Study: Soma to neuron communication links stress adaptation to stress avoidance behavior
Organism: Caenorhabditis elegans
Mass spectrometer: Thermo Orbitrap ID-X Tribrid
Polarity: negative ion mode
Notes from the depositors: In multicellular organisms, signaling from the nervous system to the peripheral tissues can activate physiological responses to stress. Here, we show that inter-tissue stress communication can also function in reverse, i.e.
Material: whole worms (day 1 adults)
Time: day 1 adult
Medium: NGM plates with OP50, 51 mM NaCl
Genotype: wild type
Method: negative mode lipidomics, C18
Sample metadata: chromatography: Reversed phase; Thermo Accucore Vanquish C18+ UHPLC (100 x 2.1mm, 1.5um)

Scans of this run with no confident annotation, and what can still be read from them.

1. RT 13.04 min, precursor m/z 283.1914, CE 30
57.034 359 C3H5O-
59.014 378 C2H3O2-
71.049 342 C4H7O-
83.050 297 C5H7O-
99.045 512 C5H7O2- (loss of C11H20O2)
186.787 304
239.201 376 C15H27O2- (loss of CO2)
243.061 274
254.162 258
283.194 999 C16H27O4- (precursor)
Tentative composition C16H27O4-. Confidence 0.83. The spectrum may be mixed.

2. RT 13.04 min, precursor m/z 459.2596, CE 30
57.035 176 C3H5O-
59.014 999 C2H3O2-
201.076 165
349.977 178
441.464 167
Tentative composition C23H39O9-. Confidence 0.54. The spectrum may be mixed.

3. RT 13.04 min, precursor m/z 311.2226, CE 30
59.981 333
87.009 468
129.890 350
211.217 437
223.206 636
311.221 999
Tentative composition C18H31O4-. The spectrum may be mixed.

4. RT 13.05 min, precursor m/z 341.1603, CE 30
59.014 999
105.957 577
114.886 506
Tentative composition C17H25O7-. The spectrum may be mixed.

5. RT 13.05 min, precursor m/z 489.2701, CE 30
59.014 999 C2H3O2-
81.118 315
87.009 450 C3H3O3-
97.066 390 C6H9O-
113.061 367 C6H9O2-
123.133 346
142.937 380
143.071 378 C7H11O3-
Tentative composition C24H41O10-. Confidence 0.65. The spectrum may be mixed.

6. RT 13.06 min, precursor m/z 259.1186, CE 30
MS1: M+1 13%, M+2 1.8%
59.014 465 C2H3O2-
87.008 823 C3H3O3- (loss of C9H16O3)
99.045 136 C5H7O2- (loss of C7H12O4)
127.040 130 C6H7O3- (loss of C6H12O3)
259.119 999 C12H19O6- (precursor)
C12H19O6-; most likely C11H18O4 as [M+HCOO]-. No structure assigned. Confidence 0.80.

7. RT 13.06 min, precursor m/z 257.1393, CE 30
58.006 331
59.014 351 C2H3O2- (loss of C11H18O3)
87.009 768 C3H3O3- (loss of C10H18O2)
111.045 292 C6H7O2- (loss of C7H14O3)
153.092 415 C9H13O2- (loss of C4H8O3)
227.864 298
239.093 306
257.140 999 C13H21O5- (precursor)
Tentative composition C13H21O5-. Confidence 0.80. The spectrum may be mixed.

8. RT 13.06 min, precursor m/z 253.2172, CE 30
60.936 127
209.155 773 C13H21O2- (loss of C3H8)
253.216 999 C16H29O2- (precursor)
Ion formula C16H29O2-; adduct and structure open. This scan alone may not settle the call. Confidence 0.98. The spectrum may be mixed.

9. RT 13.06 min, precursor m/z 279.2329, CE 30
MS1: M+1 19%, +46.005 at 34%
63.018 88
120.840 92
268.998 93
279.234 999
Ion formula C18H31O2-; adduct and structure open. Possibly formed in the source.

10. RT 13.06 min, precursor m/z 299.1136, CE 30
59.014 999 C2H3O2-
87.009 599 C3H3O3-
121.157 480
281.212 473
299.114 644 C14H19O7- (precursor)
Tentative composition C14H19O7-. Confidence 0.72. The spectrum may be mixed.

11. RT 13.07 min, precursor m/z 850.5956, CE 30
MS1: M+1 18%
128.063 252
257.229 363
283.972 257
301.218 999 C20H29O2-
387.340 296
A weak lead: PC O-38:6, C46H82NO7P, [M+CH3COO]-. This scan alone may not settle the call. Confidence 0.67.

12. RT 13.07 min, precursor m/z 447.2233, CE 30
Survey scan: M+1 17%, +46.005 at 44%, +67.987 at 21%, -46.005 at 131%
59.014 999 C2H3O2-
87.009 297 C3H3O3-
95.051 393 C6H7O-
221.134 294 C17H17-
326.024 264
Tentative composition C21H35O10-. Confidence 0.85.

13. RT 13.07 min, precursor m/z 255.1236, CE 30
87.008 625 C3H3O3- (loss of C10H16O2)
179.877 455
255.123 999 C13H19O5- (precursor)
Ion formula C13H19O5-; adduct and structure open. This scan alone may not settle the call. Confidence 0.94. The spectrum may be mixed.
Possible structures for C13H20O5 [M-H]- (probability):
  Tricladic acid A, C=C(C(=O)O)C(=CCCCCCC(C)O)C(=O)O 4%
  Tricladic acid B, C=C(C(=O)O)C(=CCCCCC(O)CC)C(=O)O 4%
  Tricladic acid C, C=C(C(=O)O)C(=CCCCCCCCO)C(=O)O 3%
  not listed 89%

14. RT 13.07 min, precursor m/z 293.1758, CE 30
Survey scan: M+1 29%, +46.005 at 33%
100.919 304
107.850 321
142.166 322
193.160 999 C13H21O- (loss of C4H4O3)
293.177 519 C17H25O4- (precursor)
C17H25O4-; most likely C17H26O4 as [M-H]-. No structure assigned. Confidence 0.71.

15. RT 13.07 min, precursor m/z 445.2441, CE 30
54.071 217
59.014 999 C2H3O2-
106.095 213
120.890 265
405.371 240
Tentative composition C22H37O9-. This scan alone may not settle the call. Confidence 0.89. The spectrum may be mixed.

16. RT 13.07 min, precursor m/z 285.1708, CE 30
57.020 315
59.014 999 C2H3O2-
113.061 316 C6H9O2- (loss of C9H16O3)
133.109 302
285.172 434 C15H25O5- (precursor)
Ion formula C15H25O5-; adduct and structure open. This scan alone may not settle the call. Confidence 0.96. The spectrum may be mixed.

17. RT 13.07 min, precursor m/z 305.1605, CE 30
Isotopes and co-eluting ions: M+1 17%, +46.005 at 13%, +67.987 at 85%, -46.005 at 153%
51.050 344
59.014 999 C2H3O2-
240.931 375
Ion formula C14H25O7-; adduct and structure open. This scan alone may not settle the call. Confidence 0.95.

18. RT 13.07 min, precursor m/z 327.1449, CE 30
59.014 999 C2H3O2-
114.008 386
Tentative composition C16H23O7-. This scan alone may not settle the call. Confidence 0.88. The spectrum may be mixed.

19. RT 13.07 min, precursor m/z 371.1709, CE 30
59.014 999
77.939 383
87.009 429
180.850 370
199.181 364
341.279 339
Ion formula C18H27O8-; adduct and structure open. This scan alone may not settle the call. The spectrum may be mixed.

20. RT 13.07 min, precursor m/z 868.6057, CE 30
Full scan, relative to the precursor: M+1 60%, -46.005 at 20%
133.906 134
277.218 185 C18H29O2-
283.264 343 C18H35O2-
303.233 999 C20H31O2-
711.869 148
794.558 249
Tentative composition C48H87NO10P-. Class: Glycerophospholipids. This scan alone may not settle the call. Confidence 0.89.

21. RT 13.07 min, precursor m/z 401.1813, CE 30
51.952 150
59.014 999 C2H3O2-
151.035 170
164.034 177
306.741 164
384.371 181
Tentative composition C19H29O9-. Confidence 0.74. The spectrum may be mixed.

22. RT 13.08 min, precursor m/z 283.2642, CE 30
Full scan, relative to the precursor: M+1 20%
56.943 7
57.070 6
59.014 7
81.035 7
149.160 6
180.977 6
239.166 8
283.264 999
Tentative composition C18H35O2-. Possibly formed in the source.

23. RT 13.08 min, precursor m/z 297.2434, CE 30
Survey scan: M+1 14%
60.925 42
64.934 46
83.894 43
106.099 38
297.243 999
Tentative composition C18H33O3-.

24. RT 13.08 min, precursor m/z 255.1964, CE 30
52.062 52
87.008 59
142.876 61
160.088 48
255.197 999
Tentative composition C15H27O3-. The spectrum may be mixed.

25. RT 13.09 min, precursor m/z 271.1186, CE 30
59.014 317 C2H3O2-
73.030 393 C3H5O2- (loss of C10H14O4)
87.008 407 C3H3O3- (loss of C10H16O3)
117.017 263
213.150 242
271.119 999 C13H19O6- (precursor)
Tentative composition C13H19O6-. Confidence 0.85. The spectrum may be mixed.
Possible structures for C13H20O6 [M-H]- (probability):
  CCC(=O)OCC=CC1C(O)CC(O)C1CC(=O)O 6%
  3-ethoxy-3-(4-hydroxy-3,5-dimethoxyphenyl)propane-1,2-diol, CCOC(c1cc(OC)c(O)c(OC)c1)C(O)CO 5%
  not listed 89%
